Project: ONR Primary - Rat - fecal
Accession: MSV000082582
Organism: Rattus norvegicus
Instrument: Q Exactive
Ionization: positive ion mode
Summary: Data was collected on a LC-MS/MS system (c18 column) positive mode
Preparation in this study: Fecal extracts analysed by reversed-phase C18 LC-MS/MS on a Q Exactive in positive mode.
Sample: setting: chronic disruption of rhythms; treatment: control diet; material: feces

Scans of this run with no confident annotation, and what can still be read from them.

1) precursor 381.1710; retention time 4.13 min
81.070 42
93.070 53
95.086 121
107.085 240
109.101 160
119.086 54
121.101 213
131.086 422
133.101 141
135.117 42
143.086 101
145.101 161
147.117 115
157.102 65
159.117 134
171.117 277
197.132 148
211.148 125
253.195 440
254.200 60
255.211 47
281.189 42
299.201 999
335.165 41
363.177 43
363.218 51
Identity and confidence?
Fragments with one fitting formula: 171.117 C13H15+, 159.117 C12H15+, 157.102 C12H13+, 147.117 C11H15+, 145.101 C11H13+, 143.086 C11H11+, 133.101 C10H13+, 131.086 C10H11+, 121.101 C9H13+, 119.086 C9H11+, 109.101 C8H13+, 107.085 C8H11+, 95.086 C7H11+, 93.070 C7H9+.

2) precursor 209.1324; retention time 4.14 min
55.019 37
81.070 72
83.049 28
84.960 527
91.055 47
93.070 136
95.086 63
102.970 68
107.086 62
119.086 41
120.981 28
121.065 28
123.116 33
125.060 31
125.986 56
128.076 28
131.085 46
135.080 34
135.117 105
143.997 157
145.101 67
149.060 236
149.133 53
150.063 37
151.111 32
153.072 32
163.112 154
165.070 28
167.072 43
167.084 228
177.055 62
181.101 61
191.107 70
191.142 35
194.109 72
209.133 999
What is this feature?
Ion formula probably C16H17+. This scan alone may not settle the call.

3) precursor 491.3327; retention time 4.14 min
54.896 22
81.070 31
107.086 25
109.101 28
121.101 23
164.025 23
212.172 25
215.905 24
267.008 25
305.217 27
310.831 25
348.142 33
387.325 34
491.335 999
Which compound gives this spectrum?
Ion formula probably C27H48NaO6+. This ion alone may not settle the call.

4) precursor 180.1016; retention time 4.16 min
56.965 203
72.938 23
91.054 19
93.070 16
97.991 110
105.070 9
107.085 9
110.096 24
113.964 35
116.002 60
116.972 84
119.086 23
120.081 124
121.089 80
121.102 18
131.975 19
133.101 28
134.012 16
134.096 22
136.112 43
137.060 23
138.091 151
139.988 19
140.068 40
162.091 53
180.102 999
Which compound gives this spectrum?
The ion is C10H14NO2+.

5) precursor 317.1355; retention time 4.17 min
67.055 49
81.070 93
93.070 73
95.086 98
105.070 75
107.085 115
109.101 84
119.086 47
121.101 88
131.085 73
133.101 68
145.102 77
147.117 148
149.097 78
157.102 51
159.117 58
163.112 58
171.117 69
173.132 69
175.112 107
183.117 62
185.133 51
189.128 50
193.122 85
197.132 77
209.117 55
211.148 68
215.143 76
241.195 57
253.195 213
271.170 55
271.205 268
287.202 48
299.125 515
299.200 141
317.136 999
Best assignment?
Ion C16H22NaO5+, likely [M+Na]+ of C16H22O5; structure open.
Peaks: 317.136 C16H22NaO5+ (precursor) | 299.125 C16H20NaO4+ | 215.143 C15H19O+ | 209.117 C12H17O3+ | 197.132 C15H17+ | 193.122 C12H17O2+ | 189.128 C13H17O+ | 185.133 C14H17+ | 183.117 C14H15+ | 175.112 C12H15O+ | 173.132 C13H17+ | 171.117 C13H15+ | 163.112 C11H15O+ | 159.117 C12H15+ | 157.102 C12H13+ | 149.097 C10H13O+ | 147.117 C11H15+ | 145.102 C11H13+ | 133.101 C10H13+ | 131.085 C10H11+ | 121.101 C9H13+ | 119.086 C9H11+ | 109.101 C8H13+ | 107.085 C8H11+ | 105.070 C8H9+ | 95.086 C7H11+ | 93.070 C7H9+ | 81.070 C6H9+ | 67.055 C5H7+

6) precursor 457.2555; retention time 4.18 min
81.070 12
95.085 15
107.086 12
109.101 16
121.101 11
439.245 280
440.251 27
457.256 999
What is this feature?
Ion C25H38NaO6+, likely [M+Na]+ of C25H38O6; structure open. Class: Prenol lipids.
Peaks: 457.256 C25H38NaO6+ (precursor) | 439.245 C25H36NaO5+ | 121.101 C9H13+ | 109.101 C8H13+ | 107.086 C8H11+ | 95.085 C7H11+ | 81.070 C6H9+

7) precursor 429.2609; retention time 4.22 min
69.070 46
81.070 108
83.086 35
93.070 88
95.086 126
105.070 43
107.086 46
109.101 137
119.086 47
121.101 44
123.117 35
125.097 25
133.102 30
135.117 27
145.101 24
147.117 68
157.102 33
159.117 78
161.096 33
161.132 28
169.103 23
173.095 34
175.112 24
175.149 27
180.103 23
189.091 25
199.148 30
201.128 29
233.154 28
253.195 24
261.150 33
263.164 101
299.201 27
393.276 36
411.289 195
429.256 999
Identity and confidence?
Fragments with one fitting formula: 161.132 C12H17+, 159.117 C12H15+, 157.102 C12H13+, 147.117 C11H15+, 145.101 C11H13+, 135.117 C10H15+, 133.102 C10H13+, 125.097 C8H13O+, 123.117 C9H15+, 121.101 C9H13+, 119.086 C9H11+, 109.101 C8H13+, 107.086 C8H11+, 105.070 C8H9+, 95.086 C7H11+, 93.070 C7H9+, 83.086 C6H11+, 81.070 C6H9+, 69.070 C5H9+.

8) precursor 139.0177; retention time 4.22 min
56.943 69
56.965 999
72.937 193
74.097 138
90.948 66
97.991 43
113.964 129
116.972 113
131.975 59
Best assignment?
Likely inorganic or metal-containing ion.

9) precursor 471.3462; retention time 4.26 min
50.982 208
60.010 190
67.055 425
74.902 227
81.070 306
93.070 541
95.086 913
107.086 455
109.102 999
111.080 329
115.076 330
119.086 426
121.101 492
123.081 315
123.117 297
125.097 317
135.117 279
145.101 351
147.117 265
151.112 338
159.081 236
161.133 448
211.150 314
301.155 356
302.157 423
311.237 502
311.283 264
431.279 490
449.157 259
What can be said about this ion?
Ion C30H47O4+, likely [M+H]+ of C30H46O4; structure open.
Peaks: 311.237 C22H31O+ | 161.133 C12H17+ | 159.081 C11H11O+ | 151.112 C10H15O+ | 147.117 C11H15+ | 145.101 C11H13+ | 135.117 C10H15+ | 125.097 C8H13O+ | 123.117 C9H15+ | 123.081 C8H11O+ | 121.101 C9H13+ | 119.086 C9H11+ | 115.076 C6H11O2+ | 111.080 C7H11O+ | 109.102 C8H13+ | 107.086 C8H11+ | 95.086 C7H11+ | 93.070 C7H9+ | 81.070 C6H9+ | 67.055 C5H7+
Ranked candidates for C30H46O4 [M+H]+: CC(C1OC(C)(C)C(O)C1O)C1CCC2(C)C3=CCC4C(C)(C)C(=O)CCC4(C)C3=CCC12C: 7% | CC(C)=CC(=O)C(O)C(C)C1C(O)CC2(C)C3CCC4C(C)(C)C(=O)CCC45CC35CCC12C: 4% | other: 89%

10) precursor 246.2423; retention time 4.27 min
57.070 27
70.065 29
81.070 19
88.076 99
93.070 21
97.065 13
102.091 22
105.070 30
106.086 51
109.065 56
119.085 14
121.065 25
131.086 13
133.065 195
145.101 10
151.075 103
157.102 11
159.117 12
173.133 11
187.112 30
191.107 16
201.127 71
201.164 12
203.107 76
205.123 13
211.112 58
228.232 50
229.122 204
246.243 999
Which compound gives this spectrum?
The ion is C14H32NO2+.

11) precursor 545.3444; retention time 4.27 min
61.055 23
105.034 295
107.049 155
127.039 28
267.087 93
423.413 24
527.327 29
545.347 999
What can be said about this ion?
Ion formula probably C30H50NaO7+. This scan alone may not settle the call.
Peaks: 545.347 C30H50NaO7+ (precursor) | 267.087 C13H15O6+ | 127.039 C6H7O3+ | 107.049 C7H7O+ | 105.034 C7H5O+

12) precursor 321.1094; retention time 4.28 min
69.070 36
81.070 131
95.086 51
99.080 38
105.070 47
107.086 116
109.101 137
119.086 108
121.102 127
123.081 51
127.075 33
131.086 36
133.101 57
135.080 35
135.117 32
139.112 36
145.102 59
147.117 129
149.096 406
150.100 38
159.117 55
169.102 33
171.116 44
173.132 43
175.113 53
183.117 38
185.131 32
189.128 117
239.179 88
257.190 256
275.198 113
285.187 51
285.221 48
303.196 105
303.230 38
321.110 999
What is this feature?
Ion formula probably C18H18NaO4+. This scan alone may not settle the call.
Peaks: 321.110 C18H18NaO4+ (precursor) | 183.117 C14H15+ | 175.113 C12H15O+ | 171.116 C13H15+ | 169.102 C13H13+ | 159.117 C12H15+ | 149.096 C10H13O+ | 147.117 C11H15+ | 145.102 C11H13+ | 135.117 C10H15+ | 135.080 C9H11O+ | 133.101 C10H13+ | 131.086 C10H11+ | 127.075 C7H11O2+ | 123.081 C8H11O+ | 121.102 C9H13+ | 119.086 C9H11+ | 109.101 C8H13+ | 107.086 C8H11+ | 105.070 C8H9+ | 99.080 C6H11O+ | 95.086 C7H11+ | 81.070 C6H9+ | 69.070 C5H9+
Ranked candidates for C18H18O4 [M+Na]+: metochalcone, COc1ccc(C=CC(=O)c2ccc(OC)cc2OC)cc1: 21% | 5,7-dimethoxy-8-methyl-2-phenyl-2,3-dihydrochromen-4-one, COc1cc(OC)c2c(c1C)OC(c1ccccc1)CC2=O: 3% | other: 76%

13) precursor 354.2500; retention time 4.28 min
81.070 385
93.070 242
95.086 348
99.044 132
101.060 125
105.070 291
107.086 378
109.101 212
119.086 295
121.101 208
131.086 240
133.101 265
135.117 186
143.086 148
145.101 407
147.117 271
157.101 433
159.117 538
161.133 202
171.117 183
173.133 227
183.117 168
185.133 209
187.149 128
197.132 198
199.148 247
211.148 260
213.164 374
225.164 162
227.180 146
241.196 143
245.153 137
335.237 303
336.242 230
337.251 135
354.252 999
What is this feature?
Ion formula probably C24H33O2+. The selected precursor is its M+1 isotope peak.

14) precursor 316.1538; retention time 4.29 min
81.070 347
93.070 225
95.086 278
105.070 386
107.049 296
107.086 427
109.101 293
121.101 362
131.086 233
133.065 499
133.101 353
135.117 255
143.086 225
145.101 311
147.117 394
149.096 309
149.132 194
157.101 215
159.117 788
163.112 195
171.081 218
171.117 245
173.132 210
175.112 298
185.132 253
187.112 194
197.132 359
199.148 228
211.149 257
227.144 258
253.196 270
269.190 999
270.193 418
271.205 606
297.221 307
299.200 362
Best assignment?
The ion is C18H22NO4+. This scan alone may not settle the call.
Peaks: 227.144 C16H19O+ | 211.149 C16H19+ | 199.148 C15H19+ | 197.132 C15H17+ | 187.112 C13H15O+ | 185.132 C14H17+ | 175.112 C12H15O+ | 173.132 C13H17+ | 171.117 C13H15+ | 171.081 C12H11O+ | 163.112 C11H15O+ | 159.117 C12H15+ | 157.101 C12H13+ | 149.132 C11H17+ | 149.096 C10H13O+ | 147.117 C11H15+ | 145.101 C11H13+ | 143.086 C11H11+ | 135.117 C10H15+ | 133.101 C10H13+ | 133.065 C9H9O+ | 131.086 C10H11+ | 121.101 C9H13+ | 109.101 C8H13+ | 107.086 C8H11+ | 107.049 C7H7O+ | 105.070 C8H9+ | 95.086 C7H11+ | 93.070 C7H9+ | 81.070 C6H9+

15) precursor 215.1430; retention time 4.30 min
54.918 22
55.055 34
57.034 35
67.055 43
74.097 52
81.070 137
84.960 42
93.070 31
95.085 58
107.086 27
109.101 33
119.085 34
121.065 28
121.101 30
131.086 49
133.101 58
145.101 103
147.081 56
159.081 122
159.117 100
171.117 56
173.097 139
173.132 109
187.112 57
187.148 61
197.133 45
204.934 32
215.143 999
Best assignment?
The ion is C15H19O+.
Peaks: 215.143 C15H19O+ (precursor) | 197.133 C15H17+ | 187.148 C14H19+ | 187.112 C13H15O+ | 173.132 C13H17+ | 171.117 C13H15+ | 159.117 C12H15+ | 159.081 C11H11O+ | 147.081 C10H11O+ | 145.101 C11H13+ | 133.101 C10H13+ | 131.086 C10H11+ | 121.101 C9H13+ | 121.065 C8H9O+ | 119.085 C9H11+ | 109.101 C8H13+ | 107.086 C8H11+ | 95.085 C7H11+ | 93.070 C7H9+ | 81.070 C6H9+ | 67.055 C5H7+ | 57.034 C3H5O+ | 55.055 C4H7+
